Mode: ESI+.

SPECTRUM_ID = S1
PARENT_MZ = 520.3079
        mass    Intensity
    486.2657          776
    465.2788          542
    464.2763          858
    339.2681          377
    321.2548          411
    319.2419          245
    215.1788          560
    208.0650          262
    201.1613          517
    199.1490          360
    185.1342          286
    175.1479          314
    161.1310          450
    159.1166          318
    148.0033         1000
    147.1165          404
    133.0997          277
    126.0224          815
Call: Ion C29H46NO5S+, likely [M+H-2H2O]+ of C29H49NO7S; structure open. This scan alone may not settle the call. Elutes at 4.9 min.
Candidates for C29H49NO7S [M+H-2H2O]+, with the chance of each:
- CC(C(=O)CCC(C)C1CCC2C3C(O)CC4CC(O)CCC4(C)C3CCC12C)C(=O)NCCS(=O)(=O)O (in silico): 0.11
- none of these: 0.89
Peaks:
- 126.0224 C2H8NO3S+
- 133.0997 C10H13+
- 147.1165 C11H15+
- 159.1166 C12H15+
- 161.1310 C12H17+
- 175.1479 C13H19+
- 185.1342 C11H21S+
- 199.1490 C15H19+
- 208.0650 C7H14NO4S+
- 215.1788 C16H23+
- 319.2419 C24H31+
- 321.2548 C24H33+
- 339.2681 C24H35O+
- 486.2657 C28H40NO4S+ (loss of CH6O)

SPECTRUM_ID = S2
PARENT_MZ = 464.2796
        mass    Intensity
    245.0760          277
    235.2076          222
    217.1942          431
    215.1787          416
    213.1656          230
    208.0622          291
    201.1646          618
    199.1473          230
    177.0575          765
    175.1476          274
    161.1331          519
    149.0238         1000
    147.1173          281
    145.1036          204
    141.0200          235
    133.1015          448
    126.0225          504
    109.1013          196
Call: Tentative composition C26H42NO4S+. Elutes at 4.9 min.
Peaks:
- 109.1013 C8H13+
- 126.0225 C2H8NO3S+
- 133.1015 C10H13+
- 145.1036 C8H17S+
- 147.1173 C11H15+
- 149.0238 C8H5O3+
- 161.1331 C12H17+
- 175.1476 C13H19+
- 177.0575 C7H13O3S+
- 199.1473 C15H19+
- 201.1646 C15H21+
- 208.0622 C7H14NO4S+
- 213.1656 C13H25S+
- 215.1787 C16H23+
- 217.1942 C16H25+

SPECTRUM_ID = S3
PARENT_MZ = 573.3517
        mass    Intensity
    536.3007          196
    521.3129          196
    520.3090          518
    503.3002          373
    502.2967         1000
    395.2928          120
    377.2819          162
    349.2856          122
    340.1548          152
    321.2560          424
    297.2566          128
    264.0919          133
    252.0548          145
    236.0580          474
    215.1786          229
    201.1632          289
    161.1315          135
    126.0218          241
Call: Ion C29H53N2O7S+, likely [M+NH4]+ of C29H49NO7S; structure open. Class: Steroids and steroid derivatives. Elutes at 5.0 min.
Candidates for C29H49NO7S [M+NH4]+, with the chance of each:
- CC(C(=O)CCC(C)C1CCC2C3C(O)CC4CC(O)CCC4(C)C3CCC12C)C(=O)NCCS(=O)(=O)O (in silico): 0.15
- none of these: 0.85
Peaks:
- 126.0218 C2H8NO3S+
- 161.1315 C12H17+
- 201.1632 C15H21+
- 215.1786 C16H23+
- 236.0580 C8H14NO5S+
- 252.0548 C8H14NO6S+
- 297.2566 C22H33+
- 321.2560 C16H37N2O2S+
- 502.2967 C29H44NO4S+ (loss of H9NO3)
- 520.3090 C29H46NO5S+ (loss of 2 H2O + NH3)

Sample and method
Source given for the study: animalia
Instrument: maXis
Preparation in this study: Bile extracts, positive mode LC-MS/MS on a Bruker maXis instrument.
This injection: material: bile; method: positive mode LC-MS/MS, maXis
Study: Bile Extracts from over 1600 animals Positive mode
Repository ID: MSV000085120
